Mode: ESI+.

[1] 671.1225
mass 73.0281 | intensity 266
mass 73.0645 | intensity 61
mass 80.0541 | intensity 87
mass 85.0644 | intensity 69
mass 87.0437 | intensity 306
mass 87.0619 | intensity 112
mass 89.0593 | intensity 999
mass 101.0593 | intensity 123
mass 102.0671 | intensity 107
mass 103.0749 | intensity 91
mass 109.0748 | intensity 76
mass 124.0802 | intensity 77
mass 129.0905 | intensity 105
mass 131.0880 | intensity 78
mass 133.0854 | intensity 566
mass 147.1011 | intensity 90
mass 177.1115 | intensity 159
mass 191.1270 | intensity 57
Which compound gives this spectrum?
Formula candidates: C31H27O17+, score 0.81. The first would be C31H26O17 as [M+H]+. If C31H27O17+: fragments: 147.1011 C7H15O3+, 129.0905 C7H13O2+, 103.0749 C5H11O2+, 101.0593 C5H9O2+, 89.0593 C4H9O2+, 87.0437 C4H7O2+, 85.0644 C5H9O+, 73.0645 C4H9O+, 73.0281 C3H5O2+. Retention time: 30.1 min.

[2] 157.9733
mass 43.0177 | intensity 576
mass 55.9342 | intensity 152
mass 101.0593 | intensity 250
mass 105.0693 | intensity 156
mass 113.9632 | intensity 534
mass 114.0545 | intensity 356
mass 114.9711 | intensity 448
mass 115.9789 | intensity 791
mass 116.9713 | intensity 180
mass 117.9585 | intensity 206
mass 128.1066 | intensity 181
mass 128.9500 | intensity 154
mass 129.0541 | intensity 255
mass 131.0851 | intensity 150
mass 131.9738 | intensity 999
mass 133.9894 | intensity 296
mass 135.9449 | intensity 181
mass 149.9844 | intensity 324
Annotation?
No confident match or formula. Retention time: 30.0 min.

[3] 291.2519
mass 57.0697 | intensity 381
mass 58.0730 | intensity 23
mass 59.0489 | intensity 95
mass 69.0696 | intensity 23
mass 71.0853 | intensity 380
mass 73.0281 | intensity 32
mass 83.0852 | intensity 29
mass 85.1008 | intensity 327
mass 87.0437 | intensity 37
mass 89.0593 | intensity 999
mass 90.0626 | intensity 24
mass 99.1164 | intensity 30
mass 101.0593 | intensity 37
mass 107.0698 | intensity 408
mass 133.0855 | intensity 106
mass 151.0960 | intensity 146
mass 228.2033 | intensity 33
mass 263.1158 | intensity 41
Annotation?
Tentatively 2-[2-(2-decoxyethoxy)ethoxy]ethanol, CCCCCCCCCCOCCOCCOCCO or a related isomer (C16H34O4, [M+H]+). Class: Organooxygen compounds. Retention time: 30.1 min.
Possible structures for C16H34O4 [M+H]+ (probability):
2-[2-(2-decoxyethoxy)ethoxy]ethanol, CCCCCCCCCCOCCOCCOCCO 55%
2-[2-(2-decan-2-yloxyethoxy)ethoxy]ethanol, CCCCCCCCC(C)OCCOCCOCCO 4%
something else 41%
Peak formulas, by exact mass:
151.0960: C6H15O4+ loss of C10H20
107.0698: C4H11O3+ loss of C12H24O
85.1008: C6H13+
71.0853: C5H11+
59.0489: C3H7O+
57.0697: C4H9+

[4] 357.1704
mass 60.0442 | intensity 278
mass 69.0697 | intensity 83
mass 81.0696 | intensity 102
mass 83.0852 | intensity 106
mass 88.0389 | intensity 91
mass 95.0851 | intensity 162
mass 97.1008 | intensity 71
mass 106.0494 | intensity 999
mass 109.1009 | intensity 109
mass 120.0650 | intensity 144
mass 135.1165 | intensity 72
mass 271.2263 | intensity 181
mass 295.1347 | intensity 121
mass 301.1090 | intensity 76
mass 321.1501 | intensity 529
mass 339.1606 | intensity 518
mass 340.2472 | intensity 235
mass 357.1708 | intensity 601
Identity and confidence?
Precursor loses H2O to 339.1606, 2 H2O to 321.1501. Small ions: 135.1165 C10H15+, 120.0650 C4H10NO3+, 109.1009 C8H13+, 106.0494 C3H8NO3+, 97.1008 C7H13+, 95.0851 C7H11+, 88.0389 C3H6NO2+, 83.0852 C6H11+, 81.0696 C6H9+, 69.0697 C5H9+, 60.0442 C2H6NO+. Retention time: 30.0 min.

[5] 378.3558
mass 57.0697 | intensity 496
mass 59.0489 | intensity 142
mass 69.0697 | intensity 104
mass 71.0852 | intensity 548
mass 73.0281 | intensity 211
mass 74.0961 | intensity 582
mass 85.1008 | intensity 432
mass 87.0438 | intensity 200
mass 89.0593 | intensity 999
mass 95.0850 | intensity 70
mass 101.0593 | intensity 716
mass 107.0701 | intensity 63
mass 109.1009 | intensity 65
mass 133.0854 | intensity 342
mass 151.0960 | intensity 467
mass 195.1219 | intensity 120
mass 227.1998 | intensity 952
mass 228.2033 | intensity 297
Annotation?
Tentative composition C21H48NO4+. Retention time: 30.0 min.
Peak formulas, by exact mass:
151.0960: C6H15O4+
109.1009: C8H13+
107.0701: C4H11O3+
101.0593: C5H9O2+
95.0850: C7H11+
87.0438: C4H7O2+
85.1008: C6H13+
73.0281: C3H5O2+
71.0852: C5H11+
69.0697: C5H9+
59.0489: C3H7O+
57.0697: C4H9+

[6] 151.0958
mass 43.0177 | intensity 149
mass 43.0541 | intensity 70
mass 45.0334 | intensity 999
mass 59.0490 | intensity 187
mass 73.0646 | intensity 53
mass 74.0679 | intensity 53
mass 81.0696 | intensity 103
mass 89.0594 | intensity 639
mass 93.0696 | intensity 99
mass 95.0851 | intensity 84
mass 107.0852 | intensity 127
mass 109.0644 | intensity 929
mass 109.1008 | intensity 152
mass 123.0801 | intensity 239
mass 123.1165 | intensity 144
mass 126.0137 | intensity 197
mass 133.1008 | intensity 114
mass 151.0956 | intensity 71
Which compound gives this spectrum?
Ion C6H15O4+, likely [M+H]+ of C6H14O4; structure open. Retention time: 30.1 min.

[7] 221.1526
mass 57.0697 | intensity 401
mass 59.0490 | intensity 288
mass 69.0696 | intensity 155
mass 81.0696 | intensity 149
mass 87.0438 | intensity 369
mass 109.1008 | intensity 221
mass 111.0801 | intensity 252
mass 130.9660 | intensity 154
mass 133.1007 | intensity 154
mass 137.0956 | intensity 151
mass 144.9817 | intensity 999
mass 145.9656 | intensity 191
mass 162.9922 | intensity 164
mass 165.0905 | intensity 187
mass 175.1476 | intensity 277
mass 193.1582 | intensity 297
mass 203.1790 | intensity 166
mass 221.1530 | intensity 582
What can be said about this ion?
Ion C14H21O2+, likely [M+H]+ of C14H20O2; structure open. Retention time: 30.1 min.
Peak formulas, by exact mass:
221.1530: precursor
193.1582: C13H21O+ loss of CO
175.1476: C13H19+ loss of CH2O2
165.0905: C10H13O2+ loss of C4H8
137.0956: C9H13O+ loss of C5H8O
111.0801: C7H11O+ loss of C7H10O
109.1008: C8H13+ loss of C6H8O2
87.0438: C4H7O2+ loss of C10H14
81.0696: C6H9+ loss of C8H12O2
69.0696: C5H9+ loss of C9H12O2
59.0490: C3H7O+ loss of C11H14O
57.0697: C4H9+ loss of C10H12O2

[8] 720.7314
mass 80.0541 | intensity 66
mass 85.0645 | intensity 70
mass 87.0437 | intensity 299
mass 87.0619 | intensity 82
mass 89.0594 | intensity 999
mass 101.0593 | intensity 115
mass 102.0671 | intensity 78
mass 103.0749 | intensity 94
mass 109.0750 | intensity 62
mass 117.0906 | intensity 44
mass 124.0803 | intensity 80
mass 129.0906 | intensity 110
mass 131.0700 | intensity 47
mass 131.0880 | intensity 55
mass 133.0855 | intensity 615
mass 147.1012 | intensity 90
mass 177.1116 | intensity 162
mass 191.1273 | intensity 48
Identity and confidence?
Small ions: 147.1012 C7H15O3+, 129.0906 C7H13O2+, 103.0749 C5H11O2+, 101.0593 C5H9O2+, 89.0594 C4H9O2+, 87.0437 C4H7O2+, 85.0645 C5H9O+. Retention time: 30.0 min.

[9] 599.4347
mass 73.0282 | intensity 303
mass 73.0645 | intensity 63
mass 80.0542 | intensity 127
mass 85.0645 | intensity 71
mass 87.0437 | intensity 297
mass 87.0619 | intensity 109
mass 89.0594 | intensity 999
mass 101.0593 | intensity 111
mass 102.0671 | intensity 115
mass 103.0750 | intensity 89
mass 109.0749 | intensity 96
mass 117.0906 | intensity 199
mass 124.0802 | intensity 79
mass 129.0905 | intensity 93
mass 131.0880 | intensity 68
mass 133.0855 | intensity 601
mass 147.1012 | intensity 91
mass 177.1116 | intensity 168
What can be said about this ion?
Tentative composition C30H63O11+. Retention time: 30.0 min.
Peak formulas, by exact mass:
177.1116: C8H17O4+
147.1012: C7H15O3+
129.0905: C7H13O2+
117.0906: C6H13O2+
103.0750: C5H11O2+
101.0593: C5H9O2+
89.0594: C4H9O2+
87.0437: C4H7O2+
85.0645: C5H9O+
73.0645: C4H9O+
73.0282: C3H5O2+

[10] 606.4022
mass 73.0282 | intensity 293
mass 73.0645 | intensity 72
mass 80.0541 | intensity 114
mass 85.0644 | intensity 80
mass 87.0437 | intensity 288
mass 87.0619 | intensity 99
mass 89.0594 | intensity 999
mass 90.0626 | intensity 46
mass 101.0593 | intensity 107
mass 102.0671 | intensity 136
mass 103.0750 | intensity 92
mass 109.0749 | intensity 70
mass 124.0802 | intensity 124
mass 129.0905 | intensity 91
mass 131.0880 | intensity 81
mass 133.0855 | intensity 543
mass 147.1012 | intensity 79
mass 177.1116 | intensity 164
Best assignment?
Small ions: 147.1012 C7H15O3+, 129.0905 C7H13O2+, 103.0750 C5H11O2+, 101.0593 C5H9O2+, 89.0594 C4H9O2+, 87.0437 C4H7O2+, 85.0644 C5H9O+, 73.0645 C4H9O+, 73.0282 C3H5O2+. Retention time: 30.1 min.

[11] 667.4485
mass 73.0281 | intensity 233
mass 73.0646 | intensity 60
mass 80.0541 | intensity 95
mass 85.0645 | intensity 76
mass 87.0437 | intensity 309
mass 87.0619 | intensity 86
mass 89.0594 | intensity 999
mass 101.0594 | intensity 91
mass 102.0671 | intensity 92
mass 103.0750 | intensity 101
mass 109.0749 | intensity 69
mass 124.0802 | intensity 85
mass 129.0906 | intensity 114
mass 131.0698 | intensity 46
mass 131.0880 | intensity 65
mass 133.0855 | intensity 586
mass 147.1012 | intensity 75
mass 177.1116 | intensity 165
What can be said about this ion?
Small ions: 147.1012 C7H15O3+, 129.0906 C7H13O2+, 103.0750 C5H11O2+, 101.0594 C5H9O2+, 89.0594 C4H9O2+, 87.0437 C4H7O2+, 85.0645 C5H9O+, 73.0646 C4H9O+, 73.0281 C3H5O2+. Formula candidates: C36H63N2O9+, score 0.09. Retention time: 30.0 min.

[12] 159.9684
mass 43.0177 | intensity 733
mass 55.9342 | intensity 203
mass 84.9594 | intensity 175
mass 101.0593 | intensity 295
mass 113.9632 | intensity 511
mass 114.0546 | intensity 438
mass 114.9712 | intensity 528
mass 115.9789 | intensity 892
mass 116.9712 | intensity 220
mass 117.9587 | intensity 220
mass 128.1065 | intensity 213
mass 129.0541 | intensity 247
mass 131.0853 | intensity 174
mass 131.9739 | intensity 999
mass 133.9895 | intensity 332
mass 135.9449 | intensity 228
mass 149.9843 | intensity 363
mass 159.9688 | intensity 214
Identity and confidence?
Reads as iron adduct ion (FeC3H6NO3+). Retention time: 30.0 min.

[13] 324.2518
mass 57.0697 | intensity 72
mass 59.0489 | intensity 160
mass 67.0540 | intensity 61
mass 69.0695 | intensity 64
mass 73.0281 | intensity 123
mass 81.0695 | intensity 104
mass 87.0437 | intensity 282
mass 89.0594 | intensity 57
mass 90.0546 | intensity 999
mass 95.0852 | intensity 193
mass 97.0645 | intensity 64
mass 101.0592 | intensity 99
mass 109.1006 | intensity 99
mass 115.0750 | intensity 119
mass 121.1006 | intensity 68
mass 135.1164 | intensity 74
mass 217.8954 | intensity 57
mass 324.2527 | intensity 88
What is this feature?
Ion C19H34NO3+, likely [M+H]+ of C19H33NO3; structure open. Class: Carboxylic acids and derivatives. Retention time: 30.0 min.
Peak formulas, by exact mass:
324.2527: precursor
135.1164: C10H15+ loss of C9H19NO3
121.1006: C9H13+
115.0750: C6H11O2+
109.1006: C8H13+
101.0592: C5H9O2+
97.0645: C6H9O+
95.0852: C7H11+
90.0546: C3H8NO2+
87.0437: C4H7O2+
81.0695: C6H9+
73.0281: C3H5O2+
69.0695: C5H9+
67.0540: C5H7+
59.0489: C3H7O+
57.0697: C4H9+

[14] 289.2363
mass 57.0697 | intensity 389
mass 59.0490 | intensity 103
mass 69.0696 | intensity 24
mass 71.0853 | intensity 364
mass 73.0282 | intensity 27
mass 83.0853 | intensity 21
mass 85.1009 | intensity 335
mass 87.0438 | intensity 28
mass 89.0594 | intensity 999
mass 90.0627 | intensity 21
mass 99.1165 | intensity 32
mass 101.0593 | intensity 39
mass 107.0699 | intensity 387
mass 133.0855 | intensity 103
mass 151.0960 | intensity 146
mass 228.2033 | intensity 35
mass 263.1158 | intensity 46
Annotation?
Ion C16H33O4+, likely [M+H]+ of C16H32O4; structure open. Class: Organooxygen compounds. Retention time: 30.1 min.
Possible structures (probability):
CCCCCCCCOCCOCCOCCOCCO as [M+H-H2O]+ 17%
CCCCCCCCC=COCCOCCOCCO as [M+H]+ (in silico) 12%
something else 71%
Peak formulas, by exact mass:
151.0960: C6H15O4+ loss of C10H18
107.0699: C4H11O3+ loss of C12H22O
85.1009: C6H13+
71.0853: C5H11+
59.0490: C3H7O+
57.0697: C4H9+

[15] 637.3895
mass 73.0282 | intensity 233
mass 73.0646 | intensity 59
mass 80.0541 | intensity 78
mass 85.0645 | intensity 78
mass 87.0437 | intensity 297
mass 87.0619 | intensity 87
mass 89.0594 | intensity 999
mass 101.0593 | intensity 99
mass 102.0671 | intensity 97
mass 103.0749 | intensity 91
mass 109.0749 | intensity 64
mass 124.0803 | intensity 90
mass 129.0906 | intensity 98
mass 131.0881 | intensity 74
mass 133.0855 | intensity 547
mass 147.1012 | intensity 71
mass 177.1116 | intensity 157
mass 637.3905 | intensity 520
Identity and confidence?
Ion C30H62KO11+, likely [M+K]+ of C30H62O11; structure open. Another ion of the same compound would help confirm this. Retention time: 30.0 min.
Peak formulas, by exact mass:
637.3905: precursor
177.1116: C8H17O4+
147.1012: C7H15O3+
129.0906: C7H13O2+
103.0749: C5H11O2+
101.0593: C5H9O2+
89.0594: C4H9O2+
87.0437: C4H7O2+
85.0645: C5H9O+
73.0646: C4H9O+
73.0282: C3H5O2+

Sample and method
Organism: Archangium primigenium
Acquired on: Orbitrap Fusion
Method: Orbitrap Fusion
Data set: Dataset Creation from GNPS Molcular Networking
